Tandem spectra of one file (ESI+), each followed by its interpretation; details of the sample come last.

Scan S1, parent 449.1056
* 204.0754	100 (C10H13NaO3+•)
* 449.1059	82 (precursor)
* 146.0336	33 (C7H7NaO2+•)
* 203.0676	21 (C10H12NaO3+)
* 269.0270	21 (C10H14NaO3S2+ (loss of C10H12O3))
* 268.0195	14 (C10H13NaO3S2+•)
* 119.0854	14 (C9H11+)
* 175.0362	8 (C8H8NaO3+)
* 205.0790	7
* 161.0574	7 (C8H10NaO2+)
* 187.0730	5 (C10H12NaO2+)
* 236.0651	4
* 245.1014	4 (C11H17O6+)
* 419.2404	4
Which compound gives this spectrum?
Ion C20H26NaO6S2+, likely [M+Na]+ of C20H26O6S2; structure open. Elutes at 4.1 min.

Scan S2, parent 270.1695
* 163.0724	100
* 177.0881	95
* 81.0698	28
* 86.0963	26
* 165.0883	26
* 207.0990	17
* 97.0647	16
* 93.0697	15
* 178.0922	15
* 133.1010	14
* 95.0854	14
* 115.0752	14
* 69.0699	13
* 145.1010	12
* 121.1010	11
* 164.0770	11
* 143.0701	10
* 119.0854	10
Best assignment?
Composition C14H24NO4+; not identified further. Much of the strong signal is not assigned to this ion. Elutes at 4.1 min.

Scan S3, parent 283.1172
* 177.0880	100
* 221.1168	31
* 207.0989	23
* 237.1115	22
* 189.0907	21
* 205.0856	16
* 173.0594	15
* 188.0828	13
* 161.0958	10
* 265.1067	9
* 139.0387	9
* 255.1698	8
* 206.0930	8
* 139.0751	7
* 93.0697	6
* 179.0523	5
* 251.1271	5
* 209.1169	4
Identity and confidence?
Ion C14H19O6+, likely [M+H]+ of C14H18O6; structure open. Much of the strong signal is not assigned to this ion. Elutes at 4.2 min.

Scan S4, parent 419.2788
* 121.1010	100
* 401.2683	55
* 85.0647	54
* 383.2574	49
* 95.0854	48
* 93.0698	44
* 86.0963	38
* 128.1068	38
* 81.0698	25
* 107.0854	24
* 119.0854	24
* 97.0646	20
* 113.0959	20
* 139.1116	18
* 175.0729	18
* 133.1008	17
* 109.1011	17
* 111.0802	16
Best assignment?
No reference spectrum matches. Formula: undetermined. Neutral losses: H2O to 401.2683, 2 H2O to 383.2574. By mass alone: 139.1116 C9H15O+, 133.1008 C10H13+, 128.1068 C7H14NO+, 121.1010 C9H13+, 119.0854 C9H11+, 113.0959 C7H13O+, 111.0802 C7H11O+, 109.1011 C8H13+, 107.0854 C8H11+, 97.0646 C6H9O+, 95.0854 C7H11+, 93.0698 C7H9+, 86.0963 C5H12N+, 85.0647 C5H9O+, 81.0698 C6H9+. Often a marker: 86.0963 (leucine or isoleucine immonium); isomers are possible. Elutes at 4.2 min.

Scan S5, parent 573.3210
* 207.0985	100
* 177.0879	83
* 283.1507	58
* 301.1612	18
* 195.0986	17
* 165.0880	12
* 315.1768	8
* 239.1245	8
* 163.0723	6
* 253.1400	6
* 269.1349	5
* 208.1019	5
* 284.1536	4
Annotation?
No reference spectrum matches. Formula: undetermined. Elutes at 4.2 min.

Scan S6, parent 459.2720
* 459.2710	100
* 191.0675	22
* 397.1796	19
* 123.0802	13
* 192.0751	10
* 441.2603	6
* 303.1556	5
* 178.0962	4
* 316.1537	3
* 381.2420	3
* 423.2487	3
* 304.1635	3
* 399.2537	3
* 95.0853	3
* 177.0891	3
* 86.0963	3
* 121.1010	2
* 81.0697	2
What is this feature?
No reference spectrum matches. Formula: undetermined. By mass alone: 123.0802 C8H11O+, 121.1010 C9H13+, 95.0853 C7H11+, 86.0963 C5H12N+, 81.0697 C6H9+. Elutes at 4.2 min.

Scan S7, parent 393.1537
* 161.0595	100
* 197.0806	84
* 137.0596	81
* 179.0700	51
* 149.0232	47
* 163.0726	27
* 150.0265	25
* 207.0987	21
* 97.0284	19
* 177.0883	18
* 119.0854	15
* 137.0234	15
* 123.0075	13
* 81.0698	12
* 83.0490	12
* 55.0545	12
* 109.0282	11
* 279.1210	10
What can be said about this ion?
The ion at 197.0806 would be the monomer if this is a proton-bound dimer. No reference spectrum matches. Formula: undetermined. By mass alone: 119.0854 C9H11+, 109.0282 C6H5O2+, 97.0284 C5H5O2+, 83.0490 C5H7O+, 81.0698 C6H9+, 55.0545 C4H7+. Elutes at 4.1 min.

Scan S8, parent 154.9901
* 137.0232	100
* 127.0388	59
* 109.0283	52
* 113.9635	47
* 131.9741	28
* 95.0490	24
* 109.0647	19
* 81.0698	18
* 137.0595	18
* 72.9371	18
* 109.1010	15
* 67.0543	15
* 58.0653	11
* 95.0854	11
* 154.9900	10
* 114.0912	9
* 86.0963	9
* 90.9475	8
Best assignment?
Likely iron adduct ion: FeC4H7N2O+. Elutes at 4.1 min.

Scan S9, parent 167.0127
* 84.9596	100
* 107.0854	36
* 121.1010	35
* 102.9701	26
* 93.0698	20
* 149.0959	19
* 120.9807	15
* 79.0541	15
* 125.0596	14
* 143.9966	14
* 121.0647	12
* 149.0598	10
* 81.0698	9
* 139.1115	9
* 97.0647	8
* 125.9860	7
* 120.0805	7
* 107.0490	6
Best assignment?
Likely calcium adduct ion: CaC5H7N2O2+. A better scan would help confirm this. Elutes at 4.0 min.

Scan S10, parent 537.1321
* 317.0801	100
* 146.0268	36 (C5H8NO2S+)
* 118.0319	22 (C4H8NOS+)
* 375.0676	16 (C22H15O4S+ (loss of C5H10N2O4))
* 299.0694	15
* 293.1326	13 (C23H17+)
* 76.0214	12 (C2H6NS+)
* 341.0800	11
* 76.0392	11 (C2H6NO2+)
* 318.0831	11
* 287.0895	5
* 289.0844	5
* 221.0583	4 (C7H13N2O4S+)
Which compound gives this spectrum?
Tentative composition C27H25N2O8S+. Elutes at 4.2 min.

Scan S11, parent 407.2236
* 207.0986	100 (C8H11N6O+)
* 177.0880	95 (C7H9N6+)
* 120.0807	48 (C8H10N+)
* 163.0724	41 (C6H7N6+)
* 283.1509	33
* 239.1247	17
* 301.1613	9 (C11H21N6O4+ (loss of C4H10O3))
* 253.1174	8 (C12H17N2O4+ (loss of C3H14N4O3))
* 269.1359	8
* 253.1410	7
* 208.1013	6
* 128.1071	6 (C7H14NO+)
* 72.0807	5 (C4H10N+)
* 165.0886	5 (C6H9N6+)
* 86.0963	5 (C5H12N+)
* 195.0987	4 (C7H11N6O+)
* 196.0940	4
Identity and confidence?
Ion C15H31N6O7+, likely [M+H]+ of C15H30N6O7; structure open. Elutes at 4.0 min.
Ranked candidates for C15H30N6O7 [M+H]+: COCOCN(COC)c1nc(N(CO)COC)nc(N(COC)COC)n1 0.49 | other 0.51

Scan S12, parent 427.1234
* 125.0596	100 (C7H9O2+)
* 181.0857	46 (C10H13O3+)
* 139.0752	46 (C8H11O2+)
* 163.0751	29 (C10H11O2+)
* 57.0337	15 (C3H5O+)
* 153.0543	13 (C8H9O3+)
* 215.1273	10 (C11H19O4+)
* 93.0698	10 (C7H9+)
* 247.0455	9 (C10H15O3S2+ (loss of C10H12O3))
* 121.0647	7 (C8H9O+)
* 97.0646	6 (C6H9O+)
* 182.0928	6
* 135.0804	6 (C9H11O+)
* 83.0490	5 (C5H7O+)
* 126.0629	5
* 165.0909	4 (C10H13O2+)
Annotation?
Tentative composition C20H27O6S2+. Another ion of the same compound would help confirm this. Elutes at 4.1 min.

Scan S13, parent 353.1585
* 149.0959	100 (C10H13O+)
* 169.0493	73 (C8H9O4+ (loss of C10H16O3))
* 121.1010	40 (C9H13+)
* 93.0698	37 (C7H9+)
* 109.0283	35 (C6H5O2+)
* 131.0854	31 (C10H11+)
* 107.0854	21 (C8H11+)
* 167.1063	18 (C10H15O2+ (loss of C8H10O5))
* 79.0542	16 (C6H7+)
* 81.0698	16 (C6H9+)
* 107.0490	14 (C7H7O+)
* 105.0697	11 (C8H9+)
* 95.0854	9 (C7H11+)
* 127.0386	8 (C6H7O3+)
* 235.1326	8 (C14H19O3+ (loss of C4H6O4))
* 55.0544	8 (C4H7+)
* 67.0543	6 (C5H7+)
* 277.0643	6
What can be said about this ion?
Tentative composition C18H25O7+. Elutes at 4.2 min.

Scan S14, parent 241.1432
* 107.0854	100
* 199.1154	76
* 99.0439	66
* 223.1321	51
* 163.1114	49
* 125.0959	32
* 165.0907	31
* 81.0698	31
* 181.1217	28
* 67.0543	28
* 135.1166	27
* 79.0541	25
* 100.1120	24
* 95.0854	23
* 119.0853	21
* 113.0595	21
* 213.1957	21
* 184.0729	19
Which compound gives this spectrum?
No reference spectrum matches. Formula: undetermined. Neutral losses: H2O to 223.1321, C2H4O2 to 181.1217, C6H10O4 to 95.0854. By mass alone: 163.1114 C11H15O+, 135.1166 C10H15+, 125.0959 C8H13O+, 119.0853 C9H11+, 113.0595 C6H9O2+, 107.0854 C8H11+, 100.1120 C6H14N+, 99.0439 C5H7O2+, 95.0854 C7H11+, 81.0698 C6H9+, 79.0541 C6H7+, 67.0543 C5H7+. Elutes at 4.1 min.

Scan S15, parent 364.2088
* 364.2088	100 (precursor)
* 163.0723	22 (C8H12NaO2+)
* 207.0986	17 (C10H16NaO3+ (loss of C8H15NO2))
* 177.0880	16 (C9H14NaO2+ (loss of C9H17NO3))
* 320.2188	11 (C17H31NNaO3+ (loss of CO2))
* 269.1349	6 (C12H22NaO5+ (loss of C6H9N))
* 239.1246	4 (C11H20NaO4+ (loss of C7H11NO))
* 225.1089	3 (C10H18NaO4+ (loss of C8H13NO))
* 208.1018	3
* 164.0768	2
* 178.0919	2
* 95.0854	1 (C7H11+)
* 270.1387	1
* 347.0543	1
* 107.0855	1 (C8H11+)
* 81.0697	1 (C6H9+)
* 93.0698	1 (C7H9+)
* 145.1010	1 (C11H13+)
Best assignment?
Tentative composition C18H31NNaO5+. Another ion of the same compound would help confirm this. Elutes at 4.2 min.

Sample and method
Species: Alternaria
MS platform: Q Exactive
Preparation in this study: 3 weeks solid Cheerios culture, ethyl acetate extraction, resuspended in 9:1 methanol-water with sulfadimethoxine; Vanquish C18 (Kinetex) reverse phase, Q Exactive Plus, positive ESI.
Extract: ethyl acetate
Method: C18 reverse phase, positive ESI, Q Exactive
Material: fungal culture extract
Time: 3 weeks
Project: Chemical and Genetic Fungal Diversity
Keywords: LCMS, ALTERNARIA
